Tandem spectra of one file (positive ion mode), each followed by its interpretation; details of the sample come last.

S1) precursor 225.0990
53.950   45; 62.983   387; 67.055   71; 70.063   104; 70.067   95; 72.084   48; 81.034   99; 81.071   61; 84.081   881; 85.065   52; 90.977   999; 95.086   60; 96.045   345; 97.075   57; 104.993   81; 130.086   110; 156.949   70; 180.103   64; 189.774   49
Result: Likely inorganic or metal-containing ion. A better scan would help confirm this. Estimated probability 0.78. Eluted at 0.2 min.

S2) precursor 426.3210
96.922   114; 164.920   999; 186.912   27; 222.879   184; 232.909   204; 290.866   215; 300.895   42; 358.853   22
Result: Tentative composition C24H44NO5+. Much of the strong signal is not assigned to this ion. Eluted at 0.3 min.

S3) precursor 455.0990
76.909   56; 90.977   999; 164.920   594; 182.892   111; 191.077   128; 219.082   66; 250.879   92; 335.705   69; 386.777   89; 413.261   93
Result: Likely inorganic or metal-containing ion. Estimated probability 0.80. Eluted at 0.2 min.

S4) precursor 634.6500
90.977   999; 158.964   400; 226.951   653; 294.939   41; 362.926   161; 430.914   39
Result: Likely inorganic or metal-containing ion. Estimated probability 0.80. Eluted at 0.2 min.

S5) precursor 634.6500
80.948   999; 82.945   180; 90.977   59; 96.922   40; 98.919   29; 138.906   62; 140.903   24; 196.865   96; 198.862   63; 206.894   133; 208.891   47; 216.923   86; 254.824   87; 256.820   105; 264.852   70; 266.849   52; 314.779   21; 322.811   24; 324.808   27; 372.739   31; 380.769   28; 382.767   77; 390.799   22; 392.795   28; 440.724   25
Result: Likely inorganic or metal-containing ion. Estimated probability 0.80. Eluted at 0.3 min.

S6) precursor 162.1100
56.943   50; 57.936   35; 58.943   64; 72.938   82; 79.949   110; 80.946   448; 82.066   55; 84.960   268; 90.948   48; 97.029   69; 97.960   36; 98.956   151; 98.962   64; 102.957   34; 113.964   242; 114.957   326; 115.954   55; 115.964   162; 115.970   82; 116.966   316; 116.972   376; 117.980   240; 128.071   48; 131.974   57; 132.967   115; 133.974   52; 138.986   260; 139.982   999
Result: Likely inorganic or metal-containing ion. Estimated probability 0.80. Eluted at 0.2 min.

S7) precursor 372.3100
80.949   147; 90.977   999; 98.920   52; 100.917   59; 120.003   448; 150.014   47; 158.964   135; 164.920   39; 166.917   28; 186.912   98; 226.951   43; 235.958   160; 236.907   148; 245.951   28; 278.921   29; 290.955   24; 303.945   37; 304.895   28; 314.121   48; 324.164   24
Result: Tentative composition C21H42NO4+. A better scan would help confirm this. Much of the strong signal is not assigned to this ion. Eluted at 0.3 min.

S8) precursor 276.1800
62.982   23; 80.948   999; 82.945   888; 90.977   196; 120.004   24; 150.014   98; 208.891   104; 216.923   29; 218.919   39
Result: Likely inorganic or metal-containing ion. A better scan would help confirm this. Estimated probability 0.78. Eluted at 0.3 min.

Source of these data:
Organism: Papio
Acquired on: Q Exactive
Preparation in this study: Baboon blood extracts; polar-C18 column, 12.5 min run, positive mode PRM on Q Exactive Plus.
Material: blood
Method: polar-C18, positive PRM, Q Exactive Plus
Project: Massive UTEP BB Pos PRM 04192019
Repository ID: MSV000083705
